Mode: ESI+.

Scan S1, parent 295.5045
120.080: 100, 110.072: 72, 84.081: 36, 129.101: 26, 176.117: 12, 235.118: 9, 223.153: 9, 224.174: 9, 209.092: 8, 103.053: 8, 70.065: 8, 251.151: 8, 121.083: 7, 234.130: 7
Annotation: By mass alone: 84.081 C5H10N+, 70.065 C4H8N+. Possible markers: 84.081 (lysine or pipecolate immonium). Eluted at 156 s.

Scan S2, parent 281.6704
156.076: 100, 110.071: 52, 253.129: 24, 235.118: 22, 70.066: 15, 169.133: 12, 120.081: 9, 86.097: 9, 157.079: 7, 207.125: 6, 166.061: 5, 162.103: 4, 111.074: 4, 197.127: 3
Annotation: No annotation. Eluted at 184 s.

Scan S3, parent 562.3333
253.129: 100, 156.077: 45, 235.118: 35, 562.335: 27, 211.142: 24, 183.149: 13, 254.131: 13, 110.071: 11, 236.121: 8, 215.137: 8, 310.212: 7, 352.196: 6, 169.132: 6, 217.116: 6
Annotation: By mass alone: 110.071 C5H8N3+. Eluted at 185 s.

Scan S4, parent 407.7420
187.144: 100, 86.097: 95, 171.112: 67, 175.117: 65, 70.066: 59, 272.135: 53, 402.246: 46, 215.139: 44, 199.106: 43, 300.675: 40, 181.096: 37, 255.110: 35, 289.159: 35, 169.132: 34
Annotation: By mass alone: 86.097 C5H12N+, 70.066 C4H8N+. Possible markers: 86.097 (leucine or isoleucine immonium), 70.066 (proline immonium). Eluted at 184 s.

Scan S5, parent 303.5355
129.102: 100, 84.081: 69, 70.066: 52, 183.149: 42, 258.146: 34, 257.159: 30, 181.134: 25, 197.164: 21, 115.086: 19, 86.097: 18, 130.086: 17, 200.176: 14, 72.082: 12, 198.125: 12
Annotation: By mass alone: 86.097 C5H12N+, 84.081 C5H10N+. Possible markers: 86.097 (leucine or isoleucine immonium), 84.081 (lysine or pipecolate immonium). Eluted at 181 s.

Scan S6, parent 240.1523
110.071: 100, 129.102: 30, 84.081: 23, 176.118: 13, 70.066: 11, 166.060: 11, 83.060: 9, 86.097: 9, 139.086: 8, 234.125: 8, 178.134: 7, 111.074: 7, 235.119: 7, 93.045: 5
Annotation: By mass alone: 110.071 C5H8N3+, 84.081 C5H10N+, 83.060 C4H7N2+. Possible markers: 110.071 (histidine immonium), 84.081 (lysine or pipecolate immonium). Eluted at 169 s.

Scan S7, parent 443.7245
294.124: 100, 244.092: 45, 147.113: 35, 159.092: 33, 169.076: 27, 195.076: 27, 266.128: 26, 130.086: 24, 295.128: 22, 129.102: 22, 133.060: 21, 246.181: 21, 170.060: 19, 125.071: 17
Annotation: By mass alone: 159.092 C10H11N2+, 147.113 C6H15N2O2+, 130.086 C6H12NO2+, 129.102 C6H13N2O+, 125.071 C6H9N2O+. Possible markers: 159.092 (tryptophan immonium). Eluted at 203 s.

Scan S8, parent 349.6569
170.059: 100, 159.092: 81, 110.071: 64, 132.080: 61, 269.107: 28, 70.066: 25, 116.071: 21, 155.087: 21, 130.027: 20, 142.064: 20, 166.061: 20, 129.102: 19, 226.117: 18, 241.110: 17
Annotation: By mass alone: 142.064 C10H8N+, 132.080 C9H10N+, 129.102 C6H13N2O+, 116.071 C5H10NO2+, 110.071 C5H8N3+. Possible markers: 110.071 (histidine immonium). Eluted at 183 s.

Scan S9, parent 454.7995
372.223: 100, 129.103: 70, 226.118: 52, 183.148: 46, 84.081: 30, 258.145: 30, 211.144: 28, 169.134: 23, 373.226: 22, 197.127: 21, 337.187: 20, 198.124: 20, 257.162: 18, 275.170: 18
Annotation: By mass alone: 129.103 C6H13N2O+. Eluted at 181 s.

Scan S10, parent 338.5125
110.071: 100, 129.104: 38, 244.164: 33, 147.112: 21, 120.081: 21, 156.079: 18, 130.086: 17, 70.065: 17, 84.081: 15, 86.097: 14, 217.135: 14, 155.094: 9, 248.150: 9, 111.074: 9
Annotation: By mass alone: 130.086 C6H12NO2+, 110.071 C5H8N3+, 86.097 C5H12N+, 84.081 C5H10N+, 70.065 C4H8N+. Possible markers: 110.071 (histidine immonium), 70.065 (proline immonium). Eluted at 180 s.

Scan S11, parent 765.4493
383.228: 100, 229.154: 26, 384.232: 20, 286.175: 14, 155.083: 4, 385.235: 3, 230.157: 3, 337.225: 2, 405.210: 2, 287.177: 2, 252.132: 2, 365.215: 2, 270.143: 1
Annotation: Ion formula probably C36H61N8O10+. Another ion of the same compound would help confirm this. Eluted at 160 s.
Annotated peaks: 229.154 = C11H21N2O3+ | 286.175 = C13H24N3O4+

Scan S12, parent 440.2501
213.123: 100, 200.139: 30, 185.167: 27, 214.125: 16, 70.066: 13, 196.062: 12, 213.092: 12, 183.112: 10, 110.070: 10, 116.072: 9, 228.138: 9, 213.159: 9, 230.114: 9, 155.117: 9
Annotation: C20H34N5O6+; most likely C20H33N5O6 as [M+H]+. No structure assigned. Eluted at 124 s.
Annotated peaks: 110.070 = C5H8N3+ | 155.117 = C8H15N2O+ | 196.062 = C10H6N5+ | 200.139 = C9H18N3O2+ | 213.092 = C14H13O2+ | 213.123 = C10H17N2O3+ | 213.159 = C11H21N2O2+ | 228.138 = C15H18NO+ | 230.114 = C9H16N3O4+
Chance of each structure for C20H33N5O6 [M+H]+: CCC(C)C(NC(=O)C(N)CC(N)=O)C(=O)N1CCCC1C(=O)N1CCCC1C(=O)O (in silico) (13%) | not listed (87%)

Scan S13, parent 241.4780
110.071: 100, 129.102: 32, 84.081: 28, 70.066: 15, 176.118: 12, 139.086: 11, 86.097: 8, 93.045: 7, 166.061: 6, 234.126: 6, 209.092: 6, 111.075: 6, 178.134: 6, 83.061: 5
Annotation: Unassigned. Eluted at 169 s.

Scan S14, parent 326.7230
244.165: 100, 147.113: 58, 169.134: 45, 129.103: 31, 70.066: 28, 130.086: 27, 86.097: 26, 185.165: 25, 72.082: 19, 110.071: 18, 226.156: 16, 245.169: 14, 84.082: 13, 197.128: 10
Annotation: By mass alone: 110.071 C5H8N3+. Possible markers: 110.071 (histidine immonium). Eluted at 197 s.

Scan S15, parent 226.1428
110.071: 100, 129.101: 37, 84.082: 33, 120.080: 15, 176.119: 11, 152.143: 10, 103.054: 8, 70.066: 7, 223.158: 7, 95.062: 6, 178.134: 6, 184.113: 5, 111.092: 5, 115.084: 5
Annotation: Losses from the precursor: C2H2O3 to 152.143. By mass alone: 152.143 C10H18N+. Eluted at 168 s.

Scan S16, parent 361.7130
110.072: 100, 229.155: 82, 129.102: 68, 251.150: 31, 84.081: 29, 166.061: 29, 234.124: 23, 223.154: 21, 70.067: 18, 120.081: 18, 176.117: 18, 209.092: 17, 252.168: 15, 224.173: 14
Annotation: By mass alone: 129.102 C6H13N2O+, 84.081 C5H10N+. Possible markers: 84.081 (lysine or pipecolate immonium). Eluted at 143 s.

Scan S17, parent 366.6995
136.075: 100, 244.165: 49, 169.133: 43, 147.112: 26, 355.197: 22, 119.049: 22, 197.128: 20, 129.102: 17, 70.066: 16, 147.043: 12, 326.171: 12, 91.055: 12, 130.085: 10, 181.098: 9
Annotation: By mass alone: 147.112 C6H15N2O2+, 136.075 C8H10NO+, 129.102 C6H13N2O+, 91.055 C7H7+. Possible markers: 136.075 (tyrosine immonium). Eluted at 133 s.

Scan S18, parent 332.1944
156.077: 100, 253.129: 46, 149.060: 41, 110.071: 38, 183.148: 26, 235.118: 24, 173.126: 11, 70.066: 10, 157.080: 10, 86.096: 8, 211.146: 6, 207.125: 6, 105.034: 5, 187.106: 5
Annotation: By mass alone: 156.077 C6H10N3O2+, 110.071 C5H8N3+, 86.096 C5H12N+. Possible markers: 110.071 (histidine immonium). Eluted at 134 s.

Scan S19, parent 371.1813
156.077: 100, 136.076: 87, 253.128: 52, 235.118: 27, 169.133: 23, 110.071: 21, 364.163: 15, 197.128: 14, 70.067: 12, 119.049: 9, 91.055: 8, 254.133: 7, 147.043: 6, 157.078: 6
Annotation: By mass alone: 169.133 C9H17N2O+, 156.077 C6H10N3O2+, 136.076 C8H10NO+, 110.071 C5H8N3+, 91.055 C7H7+. Possible markers: 136.076 (tyrosine immonium), 110.071 (histidine immonium). Eluted at 147 s.

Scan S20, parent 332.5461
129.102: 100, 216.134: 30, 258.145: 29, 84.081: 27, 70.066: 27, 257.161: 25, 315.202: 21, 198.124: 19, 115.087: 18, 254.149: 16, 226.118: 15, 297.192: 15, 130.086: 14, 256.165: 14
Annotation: By mass alone: 129.102 C6H13N2O+, 115.087 C5H11N2O+, 84.081 C5H10N+. Possible markers: 84.081 (lysine or pipecolate immonium). Eluted at 185 s.

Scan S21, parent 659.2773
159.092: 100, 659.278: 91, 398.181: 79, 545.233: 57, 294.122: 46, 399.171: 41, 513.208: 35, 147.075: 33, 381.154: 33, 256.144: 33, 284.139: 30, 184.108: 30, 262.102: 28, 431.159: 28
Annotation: [M+H]+ of C29H38N8O10; probably NC(=O)CCC(NC(=O)C(CC(=O)O)NC(=O)C(Cc1c[nH]c2ccccc12)NC(=O)C1CCCN1C(=O)C(N)CC(N)=O)C(=O)O or a near isomer. Class: Polypeptides. Eluted at 186 s.
Annotated peaks: 147.075 = C5H11N2O3+ | 159.092 = C10H11N2+ | 184.108 = C8H14N3O2+ | 256.144 = C15H18N3O+ | 262.102 = C9H16N3O6+ | 284.139 = C16H18N3O2+ | 431.159 = C25H23N2O5+ | 513.208 = C24H29N6O7+ | 545.233 = C25H33N6O8+ | 659.278 = precursor
Chance of each structure for C29H38N8O10 [M+H]+: NC(=O)CCC(NC(=O)C(CC(=O)O)NC(=O)C(Cc1c[nH]c2ccccc12)NC(=O)C1CCCN1C(=O)C(N)CC(N)=O)C(=O)O (71%) | not listed (29%)

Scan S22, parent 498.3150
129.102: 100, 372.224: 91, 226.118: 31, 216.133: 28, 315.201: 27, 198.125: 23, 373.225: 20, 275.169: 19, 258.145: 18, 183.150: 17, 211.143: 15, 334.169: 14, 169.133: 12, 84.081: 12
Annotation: By mass alone: 129.102 C6H13N2O+, 84.081 C5H10N+. Eluted at 187 s.

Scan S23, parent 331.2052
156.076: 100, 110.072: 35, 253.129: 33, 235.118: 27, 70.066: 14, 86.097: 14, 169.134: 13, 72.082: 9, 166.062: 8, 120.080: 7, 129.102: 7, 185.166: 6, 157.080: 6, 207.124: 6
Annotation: Ion formula probably C16H31N2O3S+. This spectrum alone may not be enough to confirm it. Much of the strong signal is not assigned to this ion. Eluted at 202 s.

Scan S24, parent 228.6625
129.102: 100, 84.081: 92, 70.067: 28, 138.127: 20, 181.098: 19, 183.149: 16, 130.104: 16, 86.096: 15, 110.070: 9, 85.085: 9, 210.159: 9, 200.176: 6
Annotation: No confident match or formula. Eluted at 148 s.

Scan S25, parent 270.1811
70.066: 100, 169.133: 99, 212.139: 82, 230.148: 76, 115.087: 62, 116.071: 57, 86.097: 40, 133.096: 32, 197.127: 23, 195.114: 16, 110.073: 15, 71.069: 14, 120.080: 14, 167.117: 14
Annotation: By mass alone: 169.133 C9H17N2O+, 116.071 C5H10NO2+, 115.087 C5H11N2O+, 70.066 C4H8N+. Possible markers: 70.066 (proline immonium). Ranked ion formulas (unconfirmed): C13H24N3O3+ (54% of fragment height). Eluted at 175 s.

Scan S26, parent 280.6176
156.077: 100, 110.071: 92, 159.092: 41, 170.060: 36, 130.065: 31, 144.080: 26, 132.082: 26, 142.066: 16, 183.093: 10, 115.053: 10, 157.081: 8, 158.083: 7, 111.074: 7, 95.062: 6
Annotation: No confident match or formula. Eluted at 146 s.

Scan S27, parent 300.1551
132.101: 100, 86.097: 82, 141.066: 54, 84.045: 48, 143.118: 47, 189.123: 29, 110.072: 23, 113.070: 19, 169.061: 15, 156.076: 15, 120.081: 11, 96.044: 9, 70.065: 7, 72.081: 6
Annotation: C13H22N3O5+; most likely C13H21N3O5 as [M+H]+. No structure assigned. Eluted at 171 s.
Annotated peaks: 70.065 = C4H8N+ | 72.081 = C4H10N+ | 84.045 = C4H6NO+ | 86.097 = C5H12N+ | 96.044 = C5H6NO+ | 110.072 = C5H8N3+ | 132.101 = C6H14NO2+ | 141.066 = C6H9N2O2+ | 143.118 = C7H15N2O+ | 156.076 = C6H10N3O2+ | 169.061 = C7H9N2O3+ | 189.123 = C8H17N2O3+
Chance of each structure for C13H21N3O5 [M+H]+: CC(C)CC(NC(=O)CNC(=O)C1CCC(=O)N1)C(=O)O (in silico) (15%) | not listed (85%)

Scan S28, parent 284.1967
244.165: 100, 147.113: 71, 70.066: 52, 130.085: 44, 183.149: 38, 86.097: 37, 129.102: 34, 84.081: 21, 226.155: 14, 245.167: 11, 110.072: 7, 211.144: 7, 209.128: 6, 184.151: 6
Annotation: C14H26N3O3+; most likely C14H25N3O3 as [M+H]+. No structure assigned. Class: Carboxylic acids and derivatives. Eluted at 198 s.
Annotated peaks: 84.081 = C5H10N+ | 86.097 = C5H12N+ | 110.072 = C5H8N3+ | 129.102 = C6H13N2O+ | 130.085 = C6H12NO2+ | 147.113 = C6H15N2O2+ | 183.149 = C10H19N2O+ | 209.128 = C11H17N2O2+ (loss of C3H9NO) | 211.144 = C11H19N2O2+ (loss of C3H7NO) | 226.155 = C11H20N3O2+ (loss of C3H6O) | 244.165 = C11H22N3O3+ (loss of C3H4)

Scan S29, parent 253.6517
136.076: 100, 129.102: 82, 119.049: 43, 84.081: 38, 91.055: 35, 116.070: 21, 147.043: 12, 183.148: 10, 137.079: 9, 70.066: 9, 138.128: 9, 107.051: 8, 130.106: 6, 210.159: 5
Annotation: Not annotated. Eluted at 175 s.

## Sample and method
Source given for the study: food metagenome
Acquired on: maXis
Sample metadata: material: Cheese_cow_semi_hard_or_soft; extract: ethanol-water (19:1); method: C18 reverse phase UHPLC, ESI positive, Bruker maXis impact HD; setting: solid material, frozen
Study: GFOP - Food - Beverage - Data set 1
